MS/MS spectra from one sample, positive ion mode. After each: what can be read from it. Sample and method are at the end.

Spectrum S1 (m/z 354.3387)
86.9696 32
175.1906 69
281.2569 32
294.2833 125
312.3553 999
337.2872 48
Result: Tentative composition C22H44NO2+. Much of the strong signal is not assigned to this ion. Elutes at 11.0 min.

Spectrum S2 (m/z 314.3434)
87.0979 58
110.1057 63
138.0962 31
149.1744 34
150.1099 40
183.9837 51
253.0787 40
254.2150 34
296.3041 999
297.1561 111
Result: Tentative composition C20H44NO+. A better scan would help confirm this. Much of the strong signal is not assigned to this ion. Elutes at 11.3 min.

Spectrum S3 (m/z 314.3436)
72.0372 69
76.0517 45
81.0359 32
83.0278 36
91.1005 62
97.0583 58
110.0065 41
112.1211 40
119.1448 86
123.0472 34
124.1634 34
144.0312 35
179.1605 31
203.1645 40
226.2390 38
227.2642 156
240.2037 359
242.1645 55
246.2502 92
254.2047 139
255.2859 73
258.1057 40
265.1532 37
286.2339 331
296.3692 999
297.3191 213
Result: Tentative composition C20H44NO+. A better scan would help confirm this. Much of the strong signal is not assigned to this ion. Elutes at 11.0 min.

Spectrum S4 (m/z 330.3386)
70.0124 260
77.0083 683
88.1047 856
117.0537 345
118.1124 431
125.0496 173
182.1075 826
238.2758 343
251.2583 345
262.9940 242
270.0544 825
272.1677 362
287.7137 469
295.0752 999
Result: Tentative composition C20H44NO2+. Much of the strong signal is not assigned to this ion. Elutes at 11.4 min.

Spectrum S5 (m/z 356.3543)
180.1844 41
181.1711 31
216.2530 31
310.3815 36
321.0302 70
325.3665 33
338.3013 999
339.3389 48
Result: Tentative composition C22H46NO2+. Much of the strong signal is not assigned to this ion. Elutes at 11.4 min.

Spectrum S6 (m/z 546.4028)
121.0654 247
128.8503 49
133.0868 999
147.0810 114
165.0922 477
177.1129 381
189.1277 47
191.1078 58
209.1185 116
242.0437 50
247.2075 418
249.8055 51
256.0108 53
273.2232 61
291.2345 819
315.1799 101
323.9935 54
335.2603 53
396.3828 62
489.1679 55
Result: [M+NH4]+ of C29H52O8; a weak lead is CCCCCCCCCc1ccc(OCCOCCOCCOCCOCCOCCOCCO)cc1 or something close to it. Elutes at 11.0 min.
Chance of each structure for C29H52O8 [M+NH4]+: CCCCCCCCCc1ccc(OCCOCCOCCOCCOCCOCCOCCO)cc1, p=0.21; CCCCCCC(C)(C)c1ccc(OCCOCCOCCOCCOCCOCCOCCO)cc1, p=0.17; something else, p=0.62
Annotated peaks: 121.0654: C8H9O+; 147.0810: C10H11O+; 165.0922: C10H13O2+; 189.1277: C13H17O+; 191.1078: C12H15O2+; 209.1185: C12H17O3+; 247.2075: C17H27O+; 273.2232: C19H29O+; 291.2345: C19H31O2+

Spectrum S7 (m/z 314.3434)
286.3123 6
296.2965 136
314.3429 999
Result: Tentative composition C20H44NO+. Elutes at 11.1 min.

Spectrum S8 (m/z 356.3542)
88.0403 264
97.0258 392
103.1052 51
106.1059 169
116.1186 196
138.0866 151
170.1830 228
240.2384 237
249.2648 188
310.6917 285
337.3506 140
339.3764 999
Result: Ion formula C22H46NO2+; adduct and structure open. Much of the strong signal is not assigned to this ion. Elutes at 11.2 min.

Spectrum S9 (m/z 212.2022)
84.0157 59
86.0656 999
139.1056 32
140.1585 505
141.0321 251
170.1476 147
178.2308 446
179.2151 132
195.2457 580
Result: Tentative composition C13H26NO+. A better scan would help confirm this. Much of the strong signal is not assigned to this ion. Elutes at 11.0 min.

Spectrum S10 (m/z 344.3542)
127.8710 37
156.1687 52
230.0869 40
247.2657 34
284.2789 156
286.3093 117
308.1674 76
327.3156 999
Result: Ion formula C21H46NO2+; adduct and structure open. Elutes at 11.1 min.

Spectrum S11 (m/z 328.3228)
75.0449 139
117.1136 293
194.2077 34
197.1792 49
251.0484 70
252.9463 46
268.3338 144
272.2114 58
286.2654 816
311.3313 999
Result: Tentative composition C20H42NO2+. Much of the strong signal is not assigned to this ion. Elutes at 11.1 min.

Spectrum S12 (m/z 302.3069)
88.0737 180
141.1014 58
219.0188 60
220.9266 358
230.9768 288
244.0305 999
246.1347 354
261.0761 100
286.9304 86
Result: Ion formula C18H40NO2+; adduct and structure open. Much of the strong signal is not assigned to this ion. Elutes at 11.3 min.

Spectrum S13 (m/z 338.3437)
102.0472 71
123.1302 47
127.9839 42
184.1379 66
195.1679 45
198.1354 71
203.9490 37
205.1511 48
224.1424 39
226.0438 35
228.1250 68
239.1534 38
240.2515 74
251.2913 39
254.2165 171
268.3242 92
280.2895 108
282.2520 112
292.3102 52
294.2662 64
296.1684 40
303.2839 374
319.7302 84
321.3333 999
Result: Tentative composition C22H44NO+. A better scan would help confirm this. Much of the strong signal is not assigned to this ion. Elutes at 11.2 min.

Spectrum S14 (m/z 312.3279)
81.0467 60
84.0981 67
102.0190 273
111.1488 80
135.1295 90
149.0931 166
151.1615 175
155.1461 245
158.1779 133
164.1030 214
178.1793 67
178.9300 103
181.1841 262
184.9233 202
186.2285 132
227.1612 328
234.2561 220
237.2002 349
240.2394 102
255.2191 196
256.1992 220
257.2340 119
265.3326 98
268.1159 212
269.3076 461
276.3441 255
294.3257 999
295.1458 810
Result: Ion formula C20H42NO+; adduct and structure open. A better scan would help confirm this. Much of the strong signal is not assigned to this ion. Elutes at 10.9 min.

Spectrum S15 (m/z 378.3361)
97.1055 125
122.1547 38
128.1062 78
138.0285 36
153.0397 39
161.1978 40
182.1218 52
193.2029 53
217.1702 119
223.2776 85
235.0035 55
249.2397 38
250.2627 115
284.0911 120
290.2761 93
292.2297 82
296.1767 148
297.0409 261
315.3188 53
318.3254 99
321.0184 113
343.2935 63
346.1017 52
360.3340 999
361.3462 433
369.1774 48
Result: Ion formula C22H45NNaO2+; adduct and structure open. This ion alone may not settle the call. Much of the strong signal is not assigned to this ion. Elutes at 11.0 min.

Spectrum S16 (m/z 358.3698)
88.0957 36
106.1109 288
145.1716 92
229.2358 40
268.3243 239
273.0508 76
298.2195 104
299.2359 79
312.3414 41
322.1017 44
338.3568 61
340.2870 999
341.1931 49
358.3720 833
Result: Tentative composition C22H48NO2+. A better scan would help confirm this. Elutes at 11.2 min.

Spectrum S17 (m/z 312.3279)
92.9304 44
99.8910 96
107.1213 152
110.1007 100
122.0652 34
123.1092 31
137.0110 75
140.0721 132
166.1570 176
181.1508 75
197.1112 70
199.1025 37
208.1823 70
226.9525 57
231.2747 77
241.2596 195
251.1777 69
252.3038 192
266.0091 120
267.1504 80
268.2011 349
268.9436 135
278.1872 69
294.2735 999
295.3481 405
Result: Tentative composition C20H42NO+. A better scan would help confirm this. Much of the strong signal is not assigned to this ion. Elutes at 11.1 min.

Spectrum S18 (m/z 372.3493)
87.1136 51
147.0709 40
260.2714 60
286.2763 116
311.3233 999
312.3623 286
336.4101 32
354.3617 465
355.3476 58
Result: Tentative composition C22H46NO3+. Much of the strong signal is not assigned to this ion. Elutes at 11.4 min.

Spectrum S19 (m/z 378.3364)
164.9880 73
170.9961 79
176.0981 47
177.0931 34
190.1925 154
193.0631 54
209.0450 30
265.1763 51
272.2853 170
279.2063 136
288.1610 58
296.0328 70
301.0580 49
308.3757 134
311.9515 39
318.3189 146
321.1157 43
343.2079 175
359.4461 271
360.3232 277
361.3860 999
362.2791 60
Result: Tentative composition C22H45NNaO2+. This ion alone may not settle the call. Much of the strong signal is not assigned to this ion. Elutes at 11.3 min.

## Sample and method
Sample origin: Homo sapiens
Acquired on: LTQ Orbitrap Velos
Preparation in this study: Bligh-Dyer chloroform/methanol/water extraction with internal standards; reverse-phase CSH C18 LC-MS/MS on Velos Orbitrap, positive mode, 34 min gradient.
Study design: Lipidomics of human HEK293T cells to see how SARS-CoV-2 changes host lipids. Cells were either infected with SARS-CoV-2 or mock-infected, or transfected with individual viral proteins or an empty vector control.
Strain: HEK293T
Material: cells
Treatment: viral protein NSP5 plasmid
Time: 48 h
Data set: A global lipid map reveals host dependency factors conserved across SARS-CoV-2 variants
Tags: SARS-CoV-2, coronavirus, COVID-19, lipidomics, triacylglycerol, lipid droplets
